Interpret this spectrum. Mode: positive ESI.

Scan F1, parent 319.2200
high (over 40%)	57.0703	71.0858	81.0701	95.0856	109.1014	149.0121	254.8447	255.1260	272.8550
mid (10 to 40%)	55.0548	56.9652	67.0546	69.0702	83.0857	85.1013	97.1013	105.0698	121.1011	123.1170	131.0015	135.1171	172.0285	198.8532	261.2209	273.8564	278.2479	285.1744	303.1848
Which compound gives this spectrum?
By mass alone: 135.1171 C10H15+, 123.1170 C9H15+, 121.1011 C9H13+, 109.1014 C8H13+, 105.0698 C8H9+, 97.1013 C7H13+, 95.0856 C7H11+, 85.1013 C6H13+, 83.0857 C6H11+, 81.0701 C6H9+, 71.0858 C5H11+, 69.0702 C5H9+, 67.0546 C5H7+, 57.0703 C4H9+, 55.0548 C4H7+. Elutes at 421 s.

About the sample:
Organism: Mus musculus
Acquired on: Q Exactive
Material: serum
Health: healthy
Treatment: control (no sleep deprivation)
Strain: C57BL/6N
Method: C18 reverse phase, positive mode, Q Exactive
Extract: methanol-water (4:1)
Project: ONR Primary - plasma
Repository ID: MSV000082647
